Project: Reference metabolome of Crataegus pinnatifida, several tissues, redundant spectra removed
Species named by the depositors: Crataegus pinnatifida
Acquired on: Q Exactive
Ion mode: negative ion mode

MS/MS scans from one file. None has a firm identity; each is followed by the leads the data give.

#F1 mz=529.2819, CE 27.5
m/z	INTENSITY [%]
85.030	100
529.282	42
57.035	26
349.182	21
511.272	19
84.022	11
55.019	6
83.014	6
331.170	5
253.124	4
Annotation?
Ion formula probably C31H37N4O4-.
Peaks:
  529.282: C31H37N4O4- (precursor)
  511.272: C31H35N4O3- loss of H2O
  349.182: C23H25O3-
  331.170: C23H23O2-
  85.030: C4H5O2-
  83.014: C4H3O2-
  57.035: C3H5O-
  55.019: C3H3O-

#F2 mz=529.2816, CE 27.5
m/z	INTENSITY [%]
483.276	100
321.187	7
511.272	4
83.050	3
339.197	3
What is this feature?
Mass differences fit CH2O2 to 483.276. Tentative formulas, best first: C30H41O8-, score 0.62; C31H37N4O4-, score 0.35. Assuming C30H41O8-: peaks explained: 511.272 C30H39O7-, 483.276 C29H39O6-, 321.187 C22H25O2-.

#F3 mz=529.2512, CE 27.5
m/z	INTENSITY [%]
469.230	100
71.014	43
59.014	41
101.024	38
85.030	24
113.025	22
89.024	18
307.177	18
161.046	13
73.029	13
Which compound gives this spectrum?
Ion C22H41O14-, likely [M+CH3COO]- of C20H38O12; structure open. Likely class: Fatty Acyls.
Chance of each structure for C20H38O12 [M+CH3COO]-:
  CC(C)CCC(O)CCOC1OC(CO)C(O)C(O)C1OC1OC(CO)C(O)C(O)C1O, p=0.13
  none of these, p=0.87
Peaks:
  469.230: C20H37O12- loss of C2H4O2
  307.177: C14H27O7-
  161.046: C6H9O5-
  113.025: C5H5O3-
  101.024: C4H5O3-
  89.024: C3H5O3-
  85.030: C4H5O2-
  73.029: C3H5O2-
  71.014: C3H3O2-
  59.014: C2H3O2-

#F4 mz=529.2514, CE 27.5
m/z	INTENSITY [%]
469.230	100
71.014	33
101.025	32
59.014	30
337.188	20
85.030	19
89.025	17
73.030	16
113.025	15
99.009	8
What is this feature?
Ion formula probably C22H41O14-. Likely class: Fatty Acyls.
Peaks:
  469.230: C20H37O12- loss of C2H4O2
  337.188: C15H29O8-
  113.025: C5H5O3-
  101.025: C4H5O3-
  99.009: C4H3O3-
  89.025: C3H5O3-
  85.030: C4H5O2-
  73.030: C3H5O2-
  71.014: C3H3O2-
  59.014: C2H3O2-

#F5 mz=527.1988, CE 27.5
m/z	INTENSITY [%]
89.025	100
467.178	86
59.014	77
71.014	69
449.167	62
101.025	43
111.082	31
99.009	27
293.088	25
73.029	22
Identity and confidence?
Ion C21H35O15-, likely [M+CH3COO]- of C19H32O13; structure open.
Peaks:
  467.178: C19H31O13- loss of C2H4O2
  449.167: C19H29O12- loss of C2H6O3
  293.088: C11H17O9-
  111.082: C7H11O-
  101.025: C4H5O3-
  99.009: C4H3O3-
  89.025: C3H5O3-
  73.029: C3H5O2-
  71.014: C3H3O2-
  59.014: C2H3O2-

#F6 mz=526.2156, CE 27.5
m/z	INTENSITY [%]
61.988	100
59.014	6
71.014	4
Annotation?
Low-mass fragments fit 59.014 C2H3O2-.

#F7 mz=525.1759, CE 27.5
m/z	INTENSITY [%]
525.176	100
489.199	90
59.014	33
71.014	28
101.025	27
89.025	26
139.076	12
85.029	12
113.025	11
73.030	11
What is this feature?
Mass differences fit HCl to 489.199. Low-mass fragments fit 113.025 C5H5O3-, 101.025 C4H5O3-, 89.025 C3H5O3-, 85.029 C4H5O2-, 73.030 C3H5O2-, 71.014 C3H3O2-, 59.014 C2H3O2-.

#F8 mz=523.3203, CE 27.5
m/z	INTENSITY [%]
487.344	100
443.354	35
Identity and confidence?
[M+Cl]- of C30H48O5; best candidate, uncertain: Asiatic Acid, CC1CCC2(C(=O)O)CCC3(C)C(=CCC4C5(C)CC(O)C(O)C(C)(CO)C5CCC43C)C2C1C. Likely class: Prenol lipids.
Chance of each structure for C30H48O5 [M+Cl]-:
  Asiatic Acid, CC1CCC2(C(=O)O)CCC3(C)C(=CCC4C5(C)CC(O)C(O)C(C)(CO)C5CCC43C)C2C1C, p=0.50
  euscaphic acid, CC1CCC2(C(=O)O)CCC3(C)C(=CCC4C5(C)CC(O)C(O)C(C)(C)C5CCC43C)C2C1(C)O, p=0.17
  uncaric acid, CC1CCC2(C(=O)O)CCC3(C)C(=CCC4C5(C)CCC(O)C(C)(C)C5C(O)CC43C)C2C1(C)O, p=0.08
  bayogenin, CC1(C)CCC2(C(=O)O)CCC3(C)C(=CCC4C5(C)CC(O)C(O)C(C)(CO)C5CCC43C)C2C1, p=0.04
  none of these, p=0.21
Peaks:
  487.344: C30H47O5- loss of HCl
  443.354: C29H47O3- loss of CHClO2

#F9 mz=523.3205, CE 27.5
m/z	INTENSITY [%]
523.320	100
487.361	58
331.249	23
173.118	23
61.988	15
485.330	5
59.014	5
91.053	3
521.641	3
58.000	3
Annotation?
Low-mass fragments fit 173.118 C9H17O3-, 59.014 C2H3O2-.

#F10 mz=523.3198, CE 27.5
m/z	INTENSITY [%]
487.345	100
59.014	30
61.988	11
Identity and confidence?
Ion formula C30H48ClO5-; adduct and structure open.

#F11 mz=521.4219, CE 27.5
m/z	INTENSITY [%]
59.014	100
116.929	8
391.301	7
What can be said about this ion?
Low-mass fragments fit 59.014 C2H3O2-. Tentative formulas, best first: C32H57O5-, score 0.20.

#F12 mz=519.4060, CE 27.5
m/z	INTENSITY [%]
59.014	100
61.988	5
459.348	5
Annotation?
Low-mass fragments fit 59.014 C2H3O2-. Tentative formulas, best first: C32H55O5-, score 0.40.

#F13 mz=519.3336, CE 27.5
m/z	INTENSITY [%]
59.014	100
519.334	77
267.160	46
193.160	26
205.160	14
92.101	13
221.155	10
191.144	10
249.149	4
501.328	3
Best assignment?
Low-mass fragments fit 59.014 C2H3O2-. Tentative formulas, best first: C30H47O7-, score 0.42.

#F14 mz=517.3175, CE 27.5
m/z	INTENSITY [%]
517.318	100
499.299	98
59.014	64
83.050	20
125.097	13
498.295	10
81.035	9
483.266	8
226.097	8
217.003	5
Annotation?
Ion C30H45O7-, likely [M-H]- of C30H46O7; structure open.

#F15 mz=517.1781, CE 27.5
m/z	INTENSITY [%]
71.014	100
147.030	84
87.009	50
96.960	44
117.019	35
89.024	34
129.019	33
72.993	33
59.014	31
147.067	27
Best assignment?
Low-mass fragments fit 147.067 C6H11O4-, 147.030 C5H7O5-, 129.019 C5H5O4-, 117.019 C4H5O4-, 89.024 C3H5O3-, 87.009 C3H3O3-, 72.993 C2HO3-, 71.014 C3H3O2-, 59.014 C2H3O2-. Tentative formulas, best first: C20H29N4O12-, score 0.34.
